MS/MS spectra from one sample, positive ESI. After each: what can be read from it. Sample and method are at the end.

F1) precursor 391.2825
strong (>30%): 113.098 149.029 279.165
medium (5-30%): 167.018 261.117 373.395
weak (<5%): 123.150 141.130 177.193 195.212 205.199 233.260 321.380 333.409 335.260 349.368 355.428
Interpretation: Ion formula probably C24H39O4+. A better scan would help confirm this. Much of the strong signal is not assigned to this ion. It comes off at 46.7 min.

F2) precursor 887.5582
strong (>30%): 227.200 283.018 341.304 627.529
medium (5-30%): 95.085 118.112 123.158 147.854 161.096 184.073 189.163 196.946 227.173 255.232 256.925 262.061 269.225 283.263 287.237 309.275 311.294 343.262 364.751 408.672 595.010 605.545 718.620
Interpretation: Ion formula probably C47H84O13P+. (p = 0.75). It comes off at 47.4 min.
Assigned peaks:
m/z 95.085 C7H11+
m/z 161.096 C11H13O+
m/z 184.073 C9H12O4+•
m/z 189.163 C14H21+
m/z 227.200 C14H27O2+
m/z 255.232 C16H31O2+
m/z 269.225 C20H29+
m/z 283.263 C18H35O2+
m/z 287.237 C20H31O+
m/z 311.294 C20H39O2+
m/z 341.304 C21H41O3+
m/z 343.262 C23H35O2+

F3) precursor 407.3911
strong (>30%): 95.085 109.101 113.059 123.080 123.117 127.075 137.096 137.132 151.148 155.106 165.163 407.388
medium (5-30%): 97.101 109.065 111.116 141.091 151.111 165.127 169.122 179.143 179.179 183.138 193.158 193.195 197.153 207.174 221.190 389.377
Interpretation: By mass alone: 169.122 C10H17O2+, 165.163 C12H21+, 165.127 C11H17O+, 155.106 C9H15O2+, 151.148 C11H19+, 151.111 C10H15O+, 141.091 C8H13O2+, 137.132 C10H17+, 137.096 C9H13O+, 127.075 C7H11O2+, 123.117 C9H15+, 123.080 C8H11O+, 113.059 C6H9O2+, 111.116 C8H15+, 109.101 C8H13+, 109.065 C7H9O+, 97.101 C7H13+, 95.085 C7H11+. It comes off at 48.0 min.

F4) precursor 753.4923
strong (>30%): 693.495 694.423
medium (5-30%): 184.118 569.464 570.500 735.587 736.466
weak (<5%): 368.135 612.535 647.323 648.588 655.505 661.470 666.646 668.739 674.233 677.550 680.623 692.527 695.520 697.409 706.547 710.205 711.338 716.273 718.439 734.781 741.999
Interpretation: Neutral losses: NH3 to 736.466, C3H9N to 694.423. It comes off at 48.4 min.

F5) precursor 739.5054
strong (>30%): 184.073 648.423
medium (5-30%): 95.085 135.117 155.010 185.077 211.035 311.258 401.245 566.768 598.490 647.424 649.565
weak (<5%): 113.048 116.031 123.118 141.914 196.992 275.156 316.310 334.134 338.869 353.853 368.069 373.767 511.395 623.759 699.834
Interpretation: Neutral losses: C2H8NO4P to 598.490. By mass alone: 135.117 C10H15+, 95.085 C7H11+. It comes off at 50.0 min.

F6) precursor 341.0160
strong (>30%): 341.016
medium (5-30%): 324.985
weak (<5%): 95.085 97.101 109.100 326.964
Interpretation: Ranked ion formulas (unconfirmed): C14H14ClN2O2S2+, score 0.24; C10H15O9P2+, score 0.11; C10H13O11S+, score 0.10. It comes off at 50.6 min.

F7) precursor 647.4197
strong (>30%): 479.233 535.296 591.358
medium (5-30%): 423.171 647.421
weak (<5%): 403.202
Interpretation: Neutral losses: C4H8 to 591.358. Ranked ion formulas (unconfirmed): C41H60O4P+, score 0.35; C30H63O14+, score 0.14. It comes off at 51.9 min.

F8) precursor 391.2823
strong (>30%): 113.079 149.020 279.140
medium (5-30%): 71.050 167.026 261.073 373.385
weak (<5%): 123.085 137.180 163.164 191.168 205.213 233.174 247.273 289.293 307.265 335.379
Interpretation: Ion formula probably C24H39O4+. A better scan would help confirm this. Much of the strong signal is not assigned to this ion. It comes off at 52.1 min.

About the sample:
Sample origin: Homo sapiens
MS platform: LTQ Orbitrap Velos
Preparation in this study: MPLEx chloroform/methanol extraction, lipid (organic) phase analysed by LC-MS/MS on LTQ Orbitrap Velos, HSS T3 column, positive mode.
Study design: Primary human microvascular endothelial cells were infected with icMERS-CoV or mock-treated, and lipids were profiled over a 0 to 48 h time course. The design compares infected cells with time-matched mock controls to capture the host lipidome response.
Run details: material: primary human microvascular endothelial cells; extract: MPLEx chloroform phase (lipids); method: lipidomics, positive mode, HSS T3 column, LTQ Orbitrap Velos; time: 36 h; treatment: mock infection
Project: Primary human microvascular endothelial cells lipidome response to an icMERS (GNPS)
